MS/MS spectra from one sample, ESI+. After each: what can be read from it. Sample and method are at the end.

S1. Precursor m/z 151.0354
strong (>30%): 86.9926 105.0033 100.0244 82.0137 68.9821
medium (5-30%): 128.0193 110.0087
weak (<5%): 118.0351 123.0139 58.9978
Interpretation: Likely magnesium adduct ion: MgC5H7N2O2+. RT = 0.7 min

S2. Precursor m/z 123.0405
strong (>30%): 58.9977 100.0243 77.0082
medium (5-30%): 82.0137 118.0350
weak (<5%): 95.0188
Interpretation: Likely magnesium adduct ion: MgC4H7N2O+. RT = 0.7 min

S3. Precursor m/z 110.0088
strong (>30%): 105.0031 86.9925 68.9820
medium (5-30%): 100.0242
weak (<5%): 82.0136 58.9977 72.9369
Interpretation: Likely magnesium adduct ion: MgC3H4NO2+. RT = 0.7 min

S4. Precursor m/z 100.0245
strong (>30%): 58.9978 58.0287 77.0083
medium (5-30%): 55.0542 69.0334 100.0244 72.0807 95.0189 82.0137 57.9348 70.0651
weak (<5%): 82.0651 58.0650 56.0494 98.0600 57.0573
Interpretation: Likely magnesium adduct ion: MgC2H6NO2+. A better scan would help confirm this. RT = 0.7 min

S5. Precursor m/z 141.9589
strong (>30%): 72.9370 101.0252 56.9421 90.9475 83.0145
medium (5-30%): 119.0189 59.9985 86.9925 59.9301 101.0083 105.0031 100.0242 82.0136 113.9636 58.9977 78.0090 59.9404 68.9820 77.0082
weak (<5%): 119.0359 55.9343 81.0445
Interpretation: Likely iron adduct ion: FeC3H4NO2+. RT = 0.7 min

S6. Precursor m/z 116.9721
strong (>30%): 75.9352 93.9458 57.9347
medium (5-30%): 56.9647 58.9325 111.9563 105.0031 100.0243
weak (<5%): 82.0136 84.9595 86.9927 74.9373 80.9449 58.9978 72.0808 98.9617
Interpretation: Likely inorganic or metal-containing ion. RT = 0.7 min

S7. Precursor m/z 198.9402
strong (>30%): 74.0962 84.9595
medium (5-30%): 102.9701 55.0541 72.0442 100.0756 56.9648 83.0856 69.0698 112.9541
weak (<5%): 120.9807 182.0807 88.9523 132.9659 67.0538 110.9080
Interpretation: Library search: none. No confident formula. RT = 0.7 min

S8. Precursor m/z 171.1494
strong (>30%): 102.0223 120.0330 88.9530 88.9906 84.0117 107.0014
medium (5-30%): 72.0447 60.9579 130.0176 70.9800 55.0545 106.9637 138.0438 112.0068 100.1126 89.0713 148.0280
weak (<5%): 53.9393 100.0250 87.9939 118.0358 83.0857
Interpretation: The ion is C9H19N2O+. A better scan would help confirm this. Much of the strong signal is not assigned to this ion. RT = 0.7 min

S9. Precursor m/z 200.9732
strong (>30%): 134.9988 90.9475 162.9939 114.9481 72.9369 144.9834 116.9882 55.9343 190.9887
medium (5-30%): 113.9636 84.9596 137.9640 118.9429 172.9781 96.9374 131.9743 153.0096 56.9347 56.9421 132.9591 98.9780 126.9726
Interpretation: Tentative composition C11H2ClO2+. Much of the strong signal is not assigned to this ion. RT = 0.7 min

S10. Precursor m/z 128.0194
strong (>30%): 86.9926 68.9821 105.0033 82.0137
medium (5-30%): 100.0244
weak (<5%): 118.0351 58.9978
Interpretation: Likely magnesium adduct ion: MgC3H6NO3+. RT = 0.7 min

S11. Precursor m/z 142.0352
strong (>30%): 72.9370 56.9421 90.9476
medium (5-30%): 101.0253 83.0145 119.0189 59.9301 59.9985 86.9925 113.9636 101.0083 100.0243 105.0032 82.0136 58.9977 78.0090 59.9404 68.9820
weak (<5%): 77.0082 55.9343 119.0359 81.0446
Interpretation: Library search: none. No confident formula. Mass differences fit C2H2O to 100.0243, C2H4O2 to 82.0136. RT = 0.7 min

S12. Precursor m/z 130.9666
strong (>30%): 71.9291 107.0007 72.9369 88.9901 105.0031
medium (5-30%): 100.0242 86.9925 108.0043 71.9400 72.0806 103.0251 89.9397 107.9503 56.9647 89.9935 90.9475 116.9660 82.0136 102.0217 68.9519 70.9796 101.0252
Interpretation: Likely inorganic or metal-containing ion. A better scan would help confirm this. RT = 0.7 min

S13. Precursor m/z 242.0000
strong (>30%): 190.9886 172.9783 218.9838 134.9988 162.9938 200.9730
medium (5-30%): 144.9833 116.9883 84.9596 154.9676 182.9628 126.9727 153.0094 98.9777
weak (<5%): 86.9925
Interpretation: Tentative composition C13H5ClNO2+. This ion alone may not settle the call. RT = 0.7 min

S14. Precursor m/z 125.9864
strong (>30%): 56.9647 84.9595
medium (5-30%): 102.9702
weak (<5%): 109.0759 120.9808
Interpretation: Likely inorganic or metal-containing ion. RT = 0.7 min

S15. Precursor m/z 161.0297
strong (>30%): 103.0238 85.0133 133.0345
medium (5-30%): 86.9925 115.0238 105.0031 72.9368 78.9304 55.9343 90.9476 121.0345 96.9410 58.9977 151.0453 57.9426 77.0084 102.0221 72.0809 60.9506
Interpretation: Likely magnesium adduct ion: MgC4H9O5+. RT = 0.7 min

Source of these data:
Species: Piper
Acquired on: Orbitrap ID-X
Preparation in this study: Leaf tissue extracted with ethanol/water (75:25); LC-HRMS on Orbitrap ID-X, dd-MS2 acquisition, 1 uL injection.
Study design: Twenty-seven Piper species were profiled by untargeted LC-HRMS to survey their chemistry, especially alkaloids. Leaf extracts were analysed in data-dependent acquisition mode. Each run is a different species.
Sample: extract: ethanol/water 75:25; method: LC-HRMS Orbitrap ID-X, dd-MS2, 1 uL injection; material: leaf
Data set: Piper Plants LC-HRMS Screening
